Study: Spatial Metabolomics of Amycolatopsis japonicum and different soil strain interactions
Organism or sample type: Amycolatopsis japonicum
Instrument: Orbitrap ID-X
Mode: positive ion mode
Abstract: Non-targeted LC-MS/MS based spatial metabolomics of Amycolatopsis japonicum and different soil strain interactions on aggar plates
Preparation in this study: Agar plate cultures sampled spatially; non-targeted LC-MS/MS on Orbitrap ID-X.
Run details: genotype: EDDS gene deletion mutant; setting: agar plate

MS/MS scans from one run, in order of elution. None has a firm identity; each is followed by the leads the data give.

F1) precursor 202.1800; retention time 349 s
strong (>30%): 55.0544 [C4H7+] 69.0701 [C5H9+] 83.0858 [C6H11+] 142.1599
medium (5-30%): 57.0701 [C4H9+] 67.0543 [C5H7+] 102.0917 [C5H12NO+]
weak (<5%): 202.1803 [precursor]
Call: The ion is C11H24NO2+. Estimated probability 1.00.

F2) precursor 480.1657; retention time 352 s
strong (>30%): 74.0598 [C3H8NO+] 118.0861 [C5H12NO2+]
medium (5-30%): 84.0442 [C4H6NO+] 345.0764 [C21H13O5+]
weak (<5%): 105.1190 106.1014 126.0545 [C6H8NO2+] 134.8383 144.0663 [C6H10NO3+] 363.0872 [C21H15O6+] 370.2604
Call: Best ion formula, uncertain: C26H26NO8+. Estimated probability 0.55.

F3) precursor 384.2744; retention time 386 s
strong (>30%): 84.0448 [C4H6NO+] 96.0449 [C5H6NO+] 126.0557 [C6H8NO2+] 144.0665
medium (5-30%): 81.0701 [C6H9+] 95.0860 [C7H11+] 98.0606 [C5H8NO+] 109.0291 [C6H5O2+] 306.2464 318.2441
weak (<5%): 69.0701 70.0653 71.0494 [C4H7O+] 81.0340 83.0858 97.0288 99.0449 109.1017 126.9003 127.0396 129.0913 162.0769 366.9431
Call: The ion is C21H38NO5+. Estimated probability 0.95.

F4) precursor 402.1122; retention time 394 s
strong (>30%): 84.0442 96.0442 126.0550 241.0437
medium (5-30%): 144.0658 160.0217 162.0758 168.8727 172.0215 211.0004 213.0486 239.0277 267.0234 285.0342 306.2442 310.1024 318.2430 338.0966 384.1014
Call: Ranked ion formulas (unconfirmed): C13H21N3NaO10+ (89% of fragment height). Precursor loses H2O to 384.1014, CH2O2 + H2O to 338.0966. Low-mass fragments fit 144.0658 C6H10NO3+, 126.0550 C6H8NO2+, 96.0442 C5H6NO+, 84.0442 C4H6NO+.

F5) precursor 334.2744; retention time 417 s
strong (>30%): 91.0541 [C7H7+]
medium (5-30%): 242.2122 [C14H28NO2+ loss of C7H8] 334.2755 [precursor]
weak (<5%): 116.8570 120.0760 137.9110 162.9714 171.1342
Call: Ion C21H36NO2+, likely [M]+ of C21H36NO2; structure open. Estimated probability 0.88.
Chance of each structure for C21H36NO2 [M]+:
  C[N+](C)(CCCCCCCCCCCC(=O)O)Cc1ccccc1 (in silico): 0.22
  none of these: 0.78

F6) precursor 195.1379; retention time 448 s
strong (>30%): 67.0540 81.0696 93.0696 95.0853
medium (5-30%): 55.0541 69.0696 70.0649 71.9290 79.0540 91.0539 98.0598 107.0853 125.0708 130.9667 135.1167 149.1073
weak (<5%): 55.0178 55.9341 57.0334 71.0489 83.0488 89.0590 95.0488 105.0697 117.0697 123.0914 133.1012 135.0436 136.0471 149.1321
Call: Precursor loses C2H4O2 to 135.1167. Low-mass fragments fit 149.1073 C9H13N2+, 135.1167 C10H15+, 125.0708 C6H9N2O+, 107.0853 C8H11+, 95.0853 C7H11+, 93.0696 C7H9+, 91.0539 C7H7+, 81.0696 C6H9+, 79.0540 C6H7+, 69.0696 C5H9+, 67.0540 C5H7+, 55.0541 C4H7+.

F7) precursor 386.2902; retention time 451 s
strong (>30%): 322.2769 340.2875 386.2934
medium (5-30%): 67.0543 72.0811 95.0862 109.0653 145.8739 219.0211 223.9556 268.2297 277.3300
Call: Low-mass fragments fit 109.0653 C7H9O+, 72.0811 C4H10N+, 67.0543 C5H7+.

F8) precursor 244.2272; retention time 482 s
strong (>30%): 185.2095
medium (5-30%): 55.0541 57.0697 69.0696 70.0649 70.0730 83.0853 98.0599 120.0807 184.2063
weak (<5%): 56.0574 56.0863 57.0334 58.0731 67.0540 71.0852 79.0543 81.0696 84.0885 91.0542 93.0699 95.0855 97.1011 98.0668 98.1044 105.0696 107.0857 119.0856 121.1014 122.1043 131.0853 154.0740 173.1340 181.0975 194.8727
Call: Best ion formula, uncertain: C14H30NO2+. Some main peaks are unassigned, so the spectrum may be mixed.

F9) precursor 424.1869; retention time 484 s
strong (>30%): 290.1299 [C20H18O2+•] 424.1877 [precursor]
medium (5-30%): 69.0334 [C4H5O+] 274.1344 [C18H16N3+] 359.2820 406.1786
weak (<5%): 348.6850
Call: Best ion formula, uncertain: C23H26N3O5+. Estimated probability 0.66.

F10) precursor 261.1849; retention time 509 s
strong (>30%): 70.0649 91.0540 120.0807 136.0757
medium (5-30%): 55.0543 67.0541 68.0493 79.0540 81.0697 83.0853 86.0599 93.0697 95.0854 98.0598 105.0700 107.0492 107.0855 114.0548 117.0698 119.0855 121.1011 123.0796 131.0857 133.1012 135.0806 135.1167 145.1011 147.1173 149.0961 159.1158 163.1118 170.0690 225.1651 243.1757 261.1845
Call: Low-mass fragments fit 163.1118 C11H15O+, 149.0961 C10H13O+, 147.1173 C11H15+, 145.1011 C11H13+, 135.1167 C10H15+, 135.0806 C9H11O+, 133.1012 C10H13+, 131.0857 C10H11+, 121.1011 C9H13+, 119.0855 C9H11+, 117.0698 C9H9+, 107.0855 C8H11+, 107.0492 C7H7O+, 105.0700 C8H9+, 95.0854 C7H11+, 93.0697 C7H9+, 91.0540 C7H7+, 83.0853 C6H11+, 81.0697 C6H9+, 79.0540 C6H7+, 70.0649 C4H8N+, 68.0493 C4H6N+, 67.0541 C5H7+, 55.0543 C4H7+.

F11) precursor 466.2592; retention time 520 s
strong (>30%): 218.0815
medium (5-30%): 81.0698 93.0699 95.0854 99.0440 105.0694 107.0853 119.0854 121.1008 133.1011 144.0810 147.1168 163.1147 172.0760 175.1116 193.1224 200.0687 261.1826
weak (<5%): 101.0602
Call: Ranked ion formulas (unconfirmed): C28H36NO5+ (88% of fragment height). If right, neutral C28H35NO5, [M+H]+. Under C28H36NO5+: main product ions: 218.0815 C12H12NO3+, 193.1224 C12H17O2+, 175.1116 C12H15O+, 172.0760 C11H10NO+, 147.1168 C11H15+, 144.0810 C10H10N+, 133.1011 C10H13+, 121.1008 C9H13+, 119.0854 C9H11+, 107.0853 C8H11+, 105.0694 C8H9+, 101.0602 C5H9O2+, 99.0440 C5H7O2+, 95.0854 C7H11+, 93.0699 C7H9+, 81.0698 C6H9+.

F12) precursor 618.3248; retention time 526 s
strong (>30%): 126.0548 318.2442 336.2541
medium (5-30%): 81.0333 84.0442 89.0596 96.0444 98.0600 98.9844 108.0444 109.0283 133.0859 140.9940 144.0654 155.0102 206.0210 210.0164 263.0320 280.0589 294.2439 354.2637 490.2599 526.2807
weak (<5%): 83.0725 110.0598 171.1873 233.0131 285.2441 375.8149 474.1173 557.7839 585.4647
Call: Low-mass fragments fit 144.0654 C6H10NO3+, 133.0859 C6H13O3+, 126.0548 C6H8NO2+, 109.0283 C6H5O2+, 108.0444 C6H6NO+, 98.0600 C5H8NO+, 96.0444 C5H6NO+, 89.0596 C4H9O2+, 84.0442 C4H6NO+, 81.0333 C5H5O+.

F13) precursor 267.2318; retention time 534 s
strong (>30%): 55.0541 [C4H7+] 69.0696 [C5H9+] 81.0696 [C6H9+] 83.0853 [C6H11+] 95.0853 [C7H11+] 97.1009 [C7H13+]
medium (5-30%): 57.0697 [C4H9+] 67.0540 [C5H7+] 79.0539 [C6H7+] 91.0539 [C7H7+] 93.0697 [C7H9+] 97.0646 [C6H9O+] 105.0697 [C8H9+] 107.0853 [C8H11+] 109.1010 [C8H13+] 111.1167 [C8H15+] 119.0854 [C9H11+] 121.1010 [C9H13+] 123.0794 [C8H11O+] 123.1167 [C9H15+] 133.1010 [C10H13+] 135.1168 [C10H15+] 147.1167 149.1325 [C11H17+] 161.1322 175.1484
weak (<5%): 71.0488 71.0852 107.0491 111.0801 [C7H11O+] 124.0867 137.0957 153.1272 165.1281 179.1431 193.1585
Call: A weak lead: FA 16:1;O methyl ester, C17H32O3, [M+H-H2O]+. Estimated probability 0.53.

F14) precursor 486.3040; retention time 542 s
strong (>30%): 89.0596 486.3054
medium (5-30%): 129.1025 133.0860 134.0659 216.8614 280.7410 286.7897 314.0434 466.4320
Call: Best ion formula, uncertain: C23H45NNaO8+. Another ion of the same compound would help confirm this.

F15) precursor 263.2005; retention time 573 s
strong (>30%): 67.0544 [C5H7+] 79.0545 [C6H7+] 81.0701 [C6H9+] 93.0703 [C7H9+] 95.0859 [C7H11+] 107.0860 [C8H11+] 121.1019 [C9H13+] 135.1176 [C10H15+]
medium (5-30%): 55.0544 [C4H7+] 57.0701 [C4H9+] 69.0701 [C5H9+] 83.0858 [C6H11+] 91.0546 [C7H7+] 95.0495 [C6H7O+] 97.1018 [C7H13+] 105.0704 [C8H9+] 109.1019 [C8H13+] 119.0863 [C9H11+] 123.1176 [C9H15+] 133.1018 [C10H13+] 137.0967 [C9H13O+] 145.1021 147.1174 [C11H15+] 149.1335 163.1127 263.2028 [precursor]
weak (<5%): 97.0652 [C6H9O+] 116.0718 117.0711 131.0858 [C10H11+] 149.0972 159.1171 161.1328 [C12H17+] 163.1490
Call: A weak lead: FA 17:3;O, C17H28O3, [M+H-H2O]+. Estimated probability 0.56.

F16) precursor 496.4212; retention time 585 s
strong (>30%): 89.0595 133.0859 197.1900 [C13H25O+] 283.1760 [C12H27O7+]
medium (5-30%): 109.1014 [C8H13+] 177.1126 195.1234 [C8H19O5+] 215.9565 239.1494 [C10H23O6+] 271.9839
weak (<5%): 76.0126 81.0697 87.0436 107.0420 123.1169 266.7022 269.2548 334.3006 379.0823 415.2582
Call: Ion C26H58NO7+, likely [M+NH4]+ of C26H54O7; structure open. Estimated probability 0.90.
Chance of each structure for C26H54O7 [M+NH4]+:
  3,6,9,12,15,18-Hexaoxadotriacontan-1-ol, CCCCCCCCCCCCCCOCCOCCOCCOCCOCCOCCO: 0.30
  CCCCCCCCCCCCC(C)OCCOCCOCCOCCOCCOCCO (in silico): 0.07
  none of these: 0.63
